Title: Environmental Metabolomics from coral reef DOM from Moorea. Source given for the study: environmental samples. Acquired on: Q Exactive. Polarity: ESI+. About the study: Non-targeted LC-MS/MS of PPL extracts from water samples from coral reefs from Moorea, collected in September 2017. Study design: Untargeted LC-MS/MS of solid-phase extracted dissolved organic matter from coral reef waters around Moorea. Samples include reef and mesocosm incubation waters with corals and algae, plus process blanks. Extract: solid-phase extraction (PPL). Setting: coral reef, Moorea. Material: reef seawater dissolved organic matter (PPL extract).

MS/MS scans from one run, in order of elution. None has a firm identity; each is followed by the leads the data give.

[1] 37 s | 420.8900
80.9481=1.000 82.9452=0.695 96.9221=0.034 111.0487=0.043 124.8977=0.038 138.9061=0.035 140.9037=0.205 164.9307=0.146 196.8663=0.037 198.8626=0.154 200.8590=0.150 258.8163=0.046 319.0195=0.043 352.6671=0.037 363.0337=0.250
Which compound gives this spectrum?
Likely inorganic or metal-containing ion.

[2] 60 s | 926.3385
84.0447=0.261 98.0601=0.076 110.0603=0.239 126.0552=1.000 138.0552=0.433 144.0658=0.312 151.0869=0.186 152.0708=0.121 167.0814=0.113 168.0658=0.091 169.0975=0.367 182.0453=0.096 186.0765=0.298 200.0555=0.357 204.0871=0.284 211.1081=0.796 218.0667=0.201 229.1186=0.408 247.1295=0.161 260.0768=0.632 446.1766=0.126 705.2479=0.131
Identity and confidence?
Low-mass fragments fit 169.0975 C8H13N2O2+, 168.0658 C8H10NO3+, 167.0814 C8H11N2O2+, 152.0708 C8H10NO2+, 151.0869 C8H11N2O+, 144.0658 C6H10NO3+, 138.0552 C7H8NO2+, 126.0552 C6H8NO2+, 110.0603 C6H8NO+, 98.0601 C5H8NO+, 84.0447 C4H6NO+. Often a marker: 84.0447 (glutamate or glutamine fragment); isomers are possible. No formula scored well. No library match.

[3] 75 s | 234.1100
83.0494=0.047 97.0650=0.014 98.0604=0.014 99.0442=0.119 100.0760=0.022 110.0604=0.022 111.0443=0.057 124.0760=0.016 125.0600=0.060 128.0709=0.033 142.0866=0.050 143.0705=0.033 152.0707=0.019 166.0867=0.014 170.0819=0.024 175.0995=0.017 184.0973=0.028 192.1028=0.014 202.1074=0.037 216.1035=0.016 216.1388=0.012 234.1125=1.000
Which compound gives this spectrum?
Low-mass fragments fit 170.0819 C8H12NO3+, 166.0867 C9H12NO2+, 152.0707 C8H10NO2+, 143.0705 C7H11O3+, 142.0866 C7H12NO2+, 128.0709 C6H10NO2+, 125.0600 C7H9O2+, 124.0760 C7H10NO+, 111.0443 C6H7O2+, 110.0604 C6H8NO+, 100.0760 C5H10NO+, 99.0442 C5H7O2+, 98.0604 C5H8NO+, 97.0650 C6H9O+, 83.0494 C5H7O+. No formula scored well. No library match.

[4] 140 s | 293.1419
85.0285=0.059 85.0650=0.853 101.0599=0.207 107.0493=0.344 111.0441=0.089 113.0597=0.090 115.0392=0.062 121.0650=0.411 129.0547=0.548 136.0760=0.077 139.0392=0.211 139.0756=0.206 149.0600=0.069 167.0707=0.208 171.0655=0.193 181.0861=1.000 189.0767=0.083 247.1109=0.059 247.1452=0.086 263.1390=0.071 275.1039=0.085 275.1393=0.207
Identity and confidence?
Low-mass fragments fit 136.0760 C8H10NO+, 129.0547 C6H9O3+, 121.0650 C8H9O+, 115.0392 C5H7O3+, 113.0597 C6H9O2+, 107.0493 C7H7O+, 101.0599 C5H9O2+, 85.0650 C5H9O+, 85.0285 C4H5O2+. Formula candidates: C13H25O5S+ (score 0.40, explains 75%). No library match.

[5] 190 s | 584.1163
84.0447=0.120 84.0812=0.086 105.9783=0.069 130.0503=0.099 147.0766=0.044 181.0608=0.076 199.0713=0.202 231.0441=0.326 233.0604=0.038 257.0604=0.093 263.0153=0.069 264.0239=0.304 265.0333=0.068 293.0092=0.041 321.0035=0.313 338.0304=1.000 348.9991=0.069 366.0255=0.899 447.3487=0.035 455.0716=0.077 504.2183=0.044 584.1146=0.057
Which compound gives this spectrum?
Low-mass fragments fit 130.0503 C5H8NO3+, 84.0812 C5H10N+, 84.0447 C4H6NO+. No formula scored well. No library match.

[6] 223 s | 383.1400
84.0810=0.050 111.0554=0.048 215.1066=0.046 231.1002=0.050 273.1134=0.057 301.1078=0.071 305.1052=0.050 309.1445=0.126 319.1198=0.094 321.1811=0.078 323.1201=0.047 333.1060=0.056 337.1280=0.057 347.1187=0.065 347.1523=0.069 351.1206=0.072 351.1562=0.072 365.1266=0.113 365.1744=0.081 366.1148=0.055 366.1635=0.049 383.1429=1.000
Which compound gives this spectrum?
Likely calcium adduct ion: CaC12H29N3O6S+.

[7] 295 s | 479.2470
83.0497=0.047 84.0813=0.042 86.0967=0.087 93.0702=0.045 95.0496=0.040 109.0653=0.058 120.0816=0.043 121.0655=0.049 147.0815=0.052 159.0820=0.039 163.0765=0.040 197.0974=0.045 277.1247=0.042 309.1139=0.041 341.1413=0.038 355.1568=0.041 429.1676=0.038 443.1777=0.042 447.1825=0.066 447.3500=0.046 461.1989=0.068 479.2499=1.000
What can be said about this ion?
Low-mass fragments fit 121.0655 C8H9O+, 109.0653 C7H9O+, 95.0496 C6H7O+, 93.0702 C7H9+, 86.0967 C5H12N+, 84.0813 C5H10N+, 83.0497 C5H7O+. Often a marker: 86.0967 (leucine or isoleucine immonium), 84.0813 (lysine or pipecolate immonium); isomers are possible. No formula scored well. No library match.

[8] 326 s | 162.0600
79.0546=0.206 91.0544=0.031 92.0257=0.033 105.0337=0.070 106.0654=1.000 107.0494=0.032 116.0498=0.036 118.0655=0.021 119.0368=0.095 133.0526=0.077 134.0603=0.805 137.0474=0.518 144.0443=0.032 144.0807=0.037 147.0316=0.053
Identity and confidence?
No formula scored well. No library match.

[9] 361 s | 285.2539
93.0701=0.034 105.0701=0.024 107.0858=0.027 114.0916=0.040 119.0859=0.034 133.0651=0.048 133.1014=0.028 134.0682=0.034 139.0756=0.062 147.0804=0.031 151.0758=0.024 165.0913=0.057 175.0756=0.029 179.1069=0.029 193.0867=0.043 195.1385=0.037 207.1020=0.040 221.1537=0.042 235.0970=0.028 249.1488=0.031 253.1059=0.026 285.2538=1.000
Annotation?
Best ion formula, uncertain: C16H33N2O2+. This ion alone may not settle the call.

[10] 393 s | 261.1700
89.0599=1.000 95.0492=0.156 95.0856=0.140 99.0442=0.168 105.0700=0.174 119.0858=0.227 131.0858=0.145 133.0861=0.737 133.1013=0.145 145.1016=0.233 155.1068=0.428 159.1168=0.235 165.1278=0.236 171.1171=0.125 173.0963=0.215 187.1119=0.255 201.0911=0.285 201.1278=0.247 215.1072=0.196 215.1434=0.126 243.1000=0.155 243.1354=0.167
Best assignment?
Likely formula C13H24O5 ([M+H]+, ion C13H25O5+).
Peak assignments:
  173.0963 C12H13O+ (loss of CH12O4)
  171.1171 C13H15+ (loss of H10O5)
  165.1278 C11H17O+ (loss of C2H8O4)
  159.1168 C12H15+
  155.1068 C9H15O2+
  145.1016 C11H13+
  133.1013 C10H13+
  133.0861 C6H13O3+
  131.0858 C10H11+
  119.0858 C9H11+
  105.0700 C8H9+
  99.0442 C5H7O2+
  95.0856 C7H11+
  95.0492 C6H7O+
  89.0599 C4H9O2+

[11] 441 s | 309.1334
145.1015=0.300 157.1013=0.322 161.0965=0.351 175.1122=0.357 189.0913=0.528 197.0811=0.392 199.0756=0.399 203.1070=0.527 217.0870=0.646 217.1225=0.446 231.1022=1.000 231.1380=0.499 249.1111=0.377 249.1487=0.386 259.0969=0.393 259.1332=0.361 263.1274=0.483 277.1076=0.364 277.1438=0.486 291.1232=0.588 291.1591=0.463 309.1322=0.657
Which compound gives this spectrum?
Likely formula C16H20O6 ([M+H]+, ion C16H21O6+).
Peak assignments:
  309.1322 C16H21O6+ (precursor)
  291.1232 C16H19O5+ (loss of H2O)
  277.1076 C15H17O5+ (loss of CH4O)
  263.1274 C15H19O4+ (loss of CH2O2)
  259.0969 C15H15O4+ (loss of CH6O2)
  231.1380 C15H19O2+ (loss of CH2O4)
  231.1022 C14H15O3+ (loss of C2H6O3)
  217.1225 C14H17O2+ (loss of C2H4O4)
  217.0870 C13H13O3+ (loss of C3H8O3)
  203.1070 C13H15O2+
  199.0756 C13H11O2+
  197.0811 C10H13O4+
  189.0913 C12H13O2+
  175.1122 C12H15O+
  161.0965 C11H13O+
  157.1013 C12H13+
  145.1015 C11H13+

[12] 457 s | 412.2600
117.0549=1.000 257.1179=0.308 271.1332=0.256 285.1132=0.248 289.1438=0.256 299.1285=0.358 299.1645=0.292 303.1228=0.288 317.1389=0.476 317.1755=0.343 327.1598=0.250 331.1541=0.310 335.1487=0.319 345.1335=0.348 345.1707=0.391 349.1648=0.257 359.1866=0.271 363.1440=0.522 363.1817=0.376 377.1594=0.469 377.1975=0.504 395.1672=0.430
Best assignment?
Low-mass fragments fit 117.0549 C5H9O3+. No formula scored well. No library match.

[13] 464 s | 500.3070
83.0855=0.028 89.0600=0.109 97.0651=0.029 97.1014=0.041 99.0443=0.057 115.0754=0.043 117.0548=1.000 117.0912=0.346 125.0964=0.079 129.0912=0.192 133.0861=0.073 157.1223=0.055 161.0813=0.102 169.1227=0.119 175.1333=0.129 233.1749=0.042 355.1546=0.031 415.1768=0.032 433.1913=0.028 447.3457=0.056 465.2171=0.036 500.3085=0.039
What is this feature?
Formula candidates: C22H46NO11+ (score 0.75, explains 85%). Top candidate: [M+NH4]+ of C22H42O11. If C22H46NO11+: peaks explained: 233.1749 C12H25O4+, 175.1333 C9H19O3+, 169.1227 C10H17O2+, 161.0813 C7H13O4+, 157.1223 C9H17O2+, 133.0861 C6H13O3+, 129.0912 C7H13O2+, 125.0964 C8H13O+, 117.0912 C6H13O2+, 117.0548 C5H9O3+, 115.0754 C6H11O2+, 99.0443 C5H7O2+, 97.1014 C7H13+, 89.0600 C4H9O2+. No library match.

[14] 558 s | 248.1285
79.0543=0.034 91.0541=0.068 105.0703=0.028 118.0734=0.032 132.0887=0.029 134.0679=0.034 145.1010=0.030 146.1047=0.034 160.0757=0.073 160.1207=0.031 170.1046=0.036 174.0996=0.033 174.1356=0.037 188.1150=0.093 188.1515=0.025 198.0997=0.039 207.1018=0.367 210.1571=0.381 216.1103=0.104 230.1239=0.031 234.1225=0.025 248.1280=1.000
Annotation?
Best ion formula, uncertain: C14H18NO3+.

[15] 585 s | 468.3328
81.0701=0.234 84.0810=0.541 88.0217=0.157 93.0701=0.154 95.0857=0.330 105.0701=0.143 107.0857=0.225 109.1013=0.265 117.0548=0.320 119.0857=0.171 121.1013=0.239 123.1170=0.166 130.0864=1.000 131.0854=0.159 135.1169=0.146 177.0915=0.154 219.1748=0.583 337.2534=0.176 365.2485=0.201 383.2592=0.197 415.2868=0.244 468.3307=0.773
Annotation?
Best ion formula, uncertain: C26H46NO6+.
Peak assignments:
  468.3307 C26H46NO6+ (precursor)
  383.2592 C25H35O3+ (loss of CH11NO3)
  365.2485 C25H33O2+
  337.2534 C24H33O+
  219.1748 C15H23O+
  177.0915 C11H13O2+
  135.1169 C10H15+
  131.0854 C10H11+
  130.0864 C6H12NO2+
  123.1170 C9H15+
  121.1013 C9H13+
  119.0857 C9H11+
  117.0548 C5H9O3+
  109.1013 C8H13+
  107.0857 C8H11+
  105.0701 C8H9+
  95.0857 C7H11+
  93.0701 C7H9+
  84.0810 C5H10N+
  81.0701 C6H9+

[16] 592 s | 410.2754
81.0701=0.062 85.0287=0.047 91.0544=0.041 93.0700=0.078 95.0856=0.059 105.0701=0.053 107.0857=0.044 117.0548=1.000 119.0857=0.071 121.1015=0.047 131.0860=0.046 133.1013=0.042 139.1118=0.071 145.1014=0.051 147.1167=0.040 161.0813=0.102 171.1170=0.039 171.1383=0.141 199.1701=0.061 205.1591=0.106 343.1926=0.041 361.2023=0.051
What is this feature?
Best ion formula, uncertain: C19H40NO8+. A better scan would help confirm this.
Peak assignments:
  205.1591 C14H21O+
  199.1701 C12H23O2+
  171.1383 C10H19O2+
  161.0813 C7H13O4+
  145.1014 C11H13+
  139.1118 C9H15O+
  133.1013 C10H13+
  131.0860 C10H11+
  121.1015 C9H13+
  119.0857 C9H11+
  117.0548 C5H9O3+
  107.0857 C8H11+
  105.0701 C8H9+
  95.0856 C7H11+
  93.0700 C7H9+
  91.0544 C7H7+
  85.0287 C4H5O2+
  81.0701 C6H9+

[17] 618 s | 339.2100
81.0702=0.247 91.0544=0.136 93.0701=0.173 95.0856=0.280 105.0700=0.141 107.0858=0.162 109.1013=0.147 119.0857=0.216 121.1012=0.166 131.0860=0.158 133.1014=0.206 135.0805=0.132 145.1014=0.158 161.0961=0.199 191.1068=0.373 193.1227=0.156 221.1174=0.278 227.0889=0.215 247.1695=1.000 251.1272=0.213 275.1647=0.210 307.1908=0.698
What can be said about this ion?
Low-mass fragments fit 145.1014 C11H13+, 135.0805 C9H11O+, 133.1014 C10H13+, 131.0860 C10H11+, 121.1012 C9H13+, 119.0857 C9H11+, 109.1013 C8H13+, 107.0858 C8H11+, 105.0700 C8H9+, 95.0856 C7H11+, 93.0701 C7H9+, 91.0544 C7H7+, 81.0702 C6H9+. No formula scored well. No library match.
